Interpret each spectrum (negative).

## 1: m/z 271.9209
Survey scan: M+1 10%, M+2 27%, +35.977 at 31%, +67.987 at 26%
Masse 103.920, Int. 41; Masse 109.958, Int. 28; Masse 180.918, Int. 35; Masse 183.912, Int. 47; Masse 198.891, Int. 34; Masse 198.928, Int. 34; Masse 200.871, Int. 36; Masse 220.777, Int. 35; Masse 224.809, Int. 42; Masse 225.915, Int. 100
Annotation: Reads as inorganic or metal-containing ion. RT 3.6 min. Energy setting: 40.

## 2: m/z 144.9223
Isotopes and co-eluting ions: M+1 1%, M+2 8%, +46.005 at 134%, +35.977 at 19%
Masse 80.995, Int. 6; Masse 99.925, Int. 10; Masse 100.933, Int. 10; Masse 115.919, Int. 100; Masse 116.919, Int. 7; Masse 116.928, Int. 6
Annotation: Reads as iron adduct ion (FeC2HO4-). RT 3.6 min. Energy setting: 40.

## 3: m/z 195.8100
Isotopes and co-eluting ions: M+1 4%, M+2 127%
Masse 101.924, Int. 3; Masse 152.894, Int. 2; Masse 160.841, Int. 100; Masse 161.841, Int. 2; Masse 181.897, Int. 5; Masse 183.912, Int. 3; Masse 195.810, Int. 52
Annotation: Reads as inorganic or metal-containing ion. RT 3.6 min. Energy setting: 40.

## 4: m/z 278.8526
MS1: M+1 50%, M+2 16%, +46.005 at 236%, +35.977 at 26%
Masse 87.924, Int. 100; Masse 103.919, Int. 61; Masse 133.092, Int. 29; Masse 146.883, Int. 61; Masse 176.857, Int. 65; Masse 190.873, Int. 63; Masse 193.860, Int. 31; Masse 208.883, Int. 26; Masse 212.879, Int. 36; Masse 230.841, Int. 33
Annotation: Reads as inorganic or metal-containing ion. RT 3.7 min. Energy setting: 40.

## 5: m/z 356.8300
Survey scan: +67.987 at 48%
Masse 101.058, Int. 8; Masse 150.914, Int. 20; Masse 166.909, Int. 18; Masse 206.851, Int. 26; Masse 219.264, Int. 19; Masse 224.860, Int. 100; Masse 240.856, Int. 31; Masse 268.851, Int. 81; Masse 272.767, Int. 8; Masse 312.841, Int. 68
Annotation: Reads as inorganic or metal-containing ion. RT 3.7 min. Energy setting: 40.

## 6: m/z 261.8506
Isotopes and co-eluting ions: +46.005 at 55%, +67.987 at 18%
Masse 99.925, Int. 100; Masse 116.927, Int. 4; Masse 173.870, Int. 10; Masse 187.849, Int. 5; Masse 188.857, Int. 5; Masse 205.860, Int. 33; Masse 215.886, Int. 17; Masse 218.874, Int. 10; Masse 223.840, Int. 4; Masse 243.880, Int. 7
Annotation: Reads as inorganic or metal-containing ion. RT 3.7 min. Energy setting: 40.

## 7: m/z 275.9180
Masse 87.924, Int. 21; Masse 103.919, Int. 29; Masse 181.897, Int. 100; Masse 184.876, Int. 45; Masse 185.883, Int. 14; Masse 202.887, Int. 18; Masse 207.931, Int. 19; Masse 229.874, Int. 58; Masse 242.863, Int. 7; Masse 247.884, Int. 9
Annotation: Reads as inorganic or metal-containing ion. The spectrum may be mixed. RT 3.7 min. Energy setting: 40.

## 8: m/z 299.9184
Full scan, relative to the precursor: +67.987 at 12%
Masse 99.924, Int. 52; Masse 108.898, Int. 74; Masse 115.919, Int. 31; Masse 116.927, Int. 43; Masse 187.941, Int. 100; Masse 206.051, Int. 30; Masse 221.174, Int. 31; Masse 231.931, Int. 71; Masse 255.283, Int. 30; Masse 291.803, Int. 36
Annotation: Reads as inorganic or metal-containing ion. RT 3.7 min. Energy setting: 40.

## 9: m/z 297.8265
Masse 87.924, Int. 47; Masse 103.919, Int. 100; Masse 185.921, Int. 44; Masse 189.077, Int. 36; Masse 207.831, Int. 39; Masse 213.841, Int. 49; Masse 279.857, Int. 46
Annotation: Reads as inorganic or metal-containing ion. The spectrum may be mixed. RT 3.7 min. Energy setting: 40.

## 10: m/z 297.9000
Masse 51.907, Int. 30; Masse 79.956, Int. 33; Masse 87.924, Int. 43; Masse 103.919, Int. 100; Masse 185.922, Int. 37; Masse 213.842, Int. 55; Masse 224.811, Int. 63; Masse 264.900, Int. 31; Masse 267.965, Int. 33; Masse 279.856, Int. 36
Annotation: Reads as inorganic or metal-containing ion. The spectrum may be mixed. RT 3.7 min. Energy setting: 40.

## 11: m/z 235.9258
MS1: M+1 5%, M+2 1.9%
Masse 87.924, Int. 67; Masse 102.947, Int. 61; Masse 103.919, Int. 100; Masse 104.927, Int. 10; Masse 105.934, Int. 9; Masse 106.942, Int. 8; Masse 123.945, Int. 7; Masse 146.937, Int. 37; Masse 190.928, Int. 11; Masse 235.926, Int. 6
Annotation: Reads as inorganic or metal-containing ion. RT 3.7 min. Energy setting: 40.

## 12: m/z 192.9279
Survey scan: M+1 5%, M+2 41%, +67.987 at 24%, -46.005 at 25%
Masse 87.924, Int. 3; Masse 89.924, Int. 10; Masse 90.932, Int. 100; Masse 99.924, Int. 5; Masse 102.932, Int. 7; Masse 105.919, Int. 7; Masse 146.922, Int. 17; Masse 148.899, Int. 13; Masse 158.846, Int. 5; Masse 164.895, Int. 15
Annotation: Reads as inorganic or metal-containing ion. RT 3.7 min. Energy setting: 40.

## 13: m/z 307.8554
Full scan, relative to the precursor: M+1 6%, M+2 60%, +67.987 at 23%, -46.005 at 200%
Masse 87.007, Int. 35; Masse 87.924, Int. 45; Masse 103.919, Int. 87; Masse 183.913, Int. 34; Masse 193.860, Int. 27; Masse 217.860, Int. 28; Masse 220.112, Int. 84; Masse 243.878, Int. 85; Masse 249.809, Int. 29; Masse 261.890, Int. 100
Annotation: Reads as inorganic or metal-containing ion. RT 3.7 min. Energy setting: 40.

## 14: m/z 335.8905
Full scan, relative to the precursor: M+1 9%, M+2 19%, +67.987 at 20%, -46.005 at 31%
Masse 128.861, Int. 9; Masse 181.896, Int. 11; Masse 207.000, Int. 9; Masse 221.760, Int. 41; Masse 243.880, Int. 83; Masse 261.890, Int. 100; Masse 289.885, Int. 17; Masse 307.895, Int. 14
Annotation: Reads as inorganic or metal-containing ion. RT 3.7 min. Energy setting: 40.

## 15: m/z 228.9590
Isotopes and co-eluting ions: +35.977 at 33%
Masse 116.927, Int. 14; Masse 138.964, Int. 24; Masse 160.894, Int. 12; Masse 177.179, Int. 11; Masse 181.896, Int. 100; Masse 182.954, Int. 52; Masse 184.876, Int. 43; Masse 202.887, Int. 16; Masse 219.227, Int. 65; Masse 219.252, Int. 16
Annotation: Reads as inorganic or metal-containing ion. RT 3.7 min. Energy setting: 40.

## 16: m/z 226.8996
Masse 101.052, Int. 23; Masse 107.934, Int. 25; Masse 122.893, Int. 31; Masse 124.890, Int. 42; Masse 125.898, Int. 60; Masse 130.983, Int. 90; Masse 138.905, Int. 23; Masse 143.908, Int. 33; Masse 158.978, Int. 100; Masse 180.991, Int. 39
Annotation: Reads as inorganic or metal-containing ion. The spectrum may be mixed. RT 3.7 min. Energy setting: 40.

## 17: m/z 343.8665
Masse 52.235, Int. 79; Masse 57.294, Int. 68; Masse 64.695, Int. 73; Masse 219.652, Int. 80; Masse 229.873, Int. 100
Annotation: Reads as inorganic or metal-containing ion. This scan alone may not settle the call. The spectrum may be mixed. RT 3.7 min. Energy setting: 40.

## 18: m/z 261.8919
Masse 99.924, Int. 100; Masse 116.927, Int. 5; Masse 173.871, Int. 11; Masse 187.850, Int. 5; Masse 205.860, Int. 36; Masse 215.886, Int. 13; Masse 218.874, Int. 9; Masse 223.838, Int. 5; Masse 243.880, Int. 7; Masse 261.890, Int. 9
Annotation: Reads as inorganic or metal-containing ion. The spectrum may be mixed. RT 3.7 min. Energy setting: 40.

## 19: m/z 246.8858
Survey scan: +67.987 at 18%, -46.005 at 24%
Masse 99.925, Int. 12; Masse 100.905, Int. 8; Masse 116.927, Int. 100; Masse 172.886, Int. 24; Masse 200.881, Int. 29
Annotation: Reads as inorganic or metal-containing ion. RT 3.7 min. Energy setting: 40.

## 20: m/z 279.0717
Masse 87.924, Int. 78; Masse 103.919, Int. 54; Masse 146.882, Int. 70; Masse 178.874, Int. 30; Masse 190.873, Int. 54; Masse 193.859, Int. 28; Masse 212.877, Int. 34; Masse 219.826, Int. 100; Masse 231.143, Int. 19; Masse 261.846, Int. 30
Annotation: Reads as inorganic or metal-containing ion. The spectrum may be mixed. RT 3.7 min. Energy setting: 40.

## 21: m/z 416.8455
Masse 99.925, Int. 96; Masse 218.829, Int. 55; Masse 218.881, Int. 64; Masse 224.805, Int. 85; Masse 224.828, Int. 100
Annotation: Reads as inorganic or metal-containing ion. RT 3.7 min. Energy setting: 40.

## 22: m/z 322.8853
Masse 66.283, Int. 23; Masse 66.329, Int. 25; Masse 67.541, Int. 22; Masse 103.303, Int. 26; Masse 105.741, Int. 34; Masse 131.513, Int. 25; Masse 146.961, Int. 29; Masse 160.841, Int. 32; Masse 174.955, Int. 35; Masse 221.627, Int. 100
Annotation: Reads as inorganic or metal-containing ion. The spectrum may be mixed. RT 3.7 min. Energy setting: 40.

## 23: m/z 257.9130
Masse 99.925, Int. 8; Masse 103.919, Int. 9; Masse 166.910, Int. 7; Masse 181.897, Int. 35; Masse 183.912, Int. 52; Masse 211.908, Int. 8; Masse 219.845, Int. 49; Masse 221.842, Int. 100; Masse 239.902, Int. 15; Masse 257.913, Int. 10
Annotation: Reads as inorganic or metal-containing ion. The spectrum may be mixed. RT 3.7 min. Energy setting: 40.

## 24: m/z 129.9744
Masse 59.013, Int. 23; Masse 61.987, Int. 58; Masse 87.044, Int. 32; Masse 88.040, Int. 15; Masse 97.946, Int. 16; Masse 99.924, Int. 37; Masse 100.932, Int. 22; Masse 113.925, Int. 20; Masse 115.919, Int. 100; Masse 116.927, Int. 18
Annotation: Reads as inorganic or metal-containing ion. The spectrum may be mixed. RT 3.7 min. Energy setting: 40.

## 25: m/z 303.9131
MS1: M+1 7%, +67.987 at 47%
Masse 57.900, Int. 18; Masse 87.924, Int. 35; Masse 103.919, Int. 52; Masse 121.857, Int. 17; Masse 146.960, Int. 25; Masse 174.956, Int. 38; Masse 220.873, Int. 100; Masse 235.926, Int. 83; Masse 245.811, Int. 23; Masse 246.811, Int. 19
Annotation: Reads as inorganic or metal-containing ion. RT 3.7 min. Energy setting: 40.

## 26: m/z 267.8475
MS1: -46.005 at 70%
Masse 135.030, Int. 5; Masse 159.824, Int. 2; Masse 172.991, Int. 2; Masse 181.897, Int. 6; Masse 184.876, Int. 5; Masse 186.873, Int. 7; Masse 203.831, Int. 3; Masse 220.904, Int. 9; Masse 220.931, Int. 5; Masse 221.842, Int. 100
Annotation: Reads as inorganic or metal-containing ion. RT 3.7 min. Energy setting: 40.

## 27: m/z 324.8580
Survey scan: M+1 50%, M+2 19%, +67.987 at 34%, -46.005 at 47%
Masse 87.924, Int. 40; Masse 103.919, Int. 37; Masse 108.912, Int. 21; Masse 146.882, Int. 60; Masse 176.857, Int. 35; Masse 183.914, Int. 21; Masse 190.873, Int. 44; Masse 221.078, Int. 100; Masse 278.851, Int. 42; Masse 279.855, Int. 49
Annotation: Reads as inorganic or metal-containing ion. RT 3.7 min. Energy setting: 40.

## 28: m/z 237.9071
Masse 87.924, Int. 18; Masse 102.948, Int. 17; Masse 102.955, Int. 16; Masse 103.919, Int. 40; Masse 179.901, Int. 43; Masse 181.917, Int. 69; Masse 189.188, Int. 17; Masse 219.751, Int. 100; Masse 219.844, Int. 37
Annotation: Reads as inorganic or metal-containing ion. The spectrum may be mixed. RT 3.8 min. Energy setting: 40.

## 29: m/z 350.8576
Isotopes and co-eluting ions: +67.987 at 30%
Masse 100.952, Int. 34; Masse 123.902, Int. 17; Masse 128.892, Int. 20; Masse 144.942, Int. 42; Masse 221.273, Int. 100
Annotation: Reads as inorganic or metal-containing ion. RT 3.8 min. Energy setting: 40.

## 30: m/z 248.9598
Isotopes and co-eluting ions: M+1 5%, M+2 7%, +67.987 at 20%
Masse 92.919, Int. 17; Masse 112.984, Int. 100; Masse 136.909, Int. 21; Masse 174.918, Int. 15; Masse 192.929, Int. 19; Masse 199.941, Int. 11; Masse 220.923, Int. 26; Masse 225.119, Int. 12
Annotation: Reads as inorganic or metal-containing ion. RT 3.8 min. Energy setting: 40.

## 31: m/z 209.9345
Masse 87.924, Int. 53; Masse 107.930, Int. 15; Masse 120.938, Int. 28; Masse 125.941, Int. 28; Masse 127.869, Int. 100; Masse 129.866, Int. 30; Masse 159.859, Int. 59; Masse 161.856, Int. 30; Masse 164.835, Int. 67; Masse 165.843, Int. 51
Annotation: Reads as inorganic or metal-containing ion. The spectrum may be mixed. RT 3.8 min. Energy setting: 40.

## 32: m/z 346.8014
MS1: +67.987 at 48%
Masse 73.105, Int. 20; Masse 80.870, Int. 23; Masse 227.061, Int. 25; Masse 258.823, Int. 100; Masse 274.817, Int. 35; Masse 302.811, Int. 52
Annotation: Reads as inorganic or metal-containing ion. RT 3.8 min. Energy setting: 40.

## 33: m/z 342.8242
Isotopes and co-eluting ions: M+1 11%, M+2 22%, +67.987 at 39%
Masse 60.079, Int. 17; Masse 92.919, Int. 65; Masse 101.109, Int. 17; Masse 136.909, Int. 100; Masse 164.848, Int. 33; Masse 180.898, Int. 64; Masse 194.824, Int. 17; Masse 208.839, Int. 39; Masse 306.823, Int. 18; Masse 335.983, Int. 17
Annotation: Reads as inorganic or metal-containing ion. RT 3.8 min. Energy setting: 40.

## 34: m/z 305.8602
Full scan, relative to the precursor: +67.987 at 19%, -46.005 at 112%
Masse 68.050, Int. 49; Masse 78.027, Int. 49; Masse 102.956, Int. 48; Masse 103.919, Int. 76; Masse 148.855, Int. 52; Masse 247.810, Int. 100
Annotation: Reads as inorganic or metal-containing ion. RT 3.8 min. Energy setting: 40.

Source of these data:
Organism: Edwardsiella tarda
Instrument: Agilent 6470A
Preparation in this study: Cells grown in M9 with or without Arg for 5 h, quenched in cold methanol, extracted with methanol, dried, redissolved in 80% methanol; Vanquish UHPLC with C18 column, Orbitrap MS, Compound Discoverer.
Strain: ATCC 15947
Treatment: exogenous L-arginine
Medium: M9 minimal medium
Time: 5 h
Material: Bacterial cells
Title: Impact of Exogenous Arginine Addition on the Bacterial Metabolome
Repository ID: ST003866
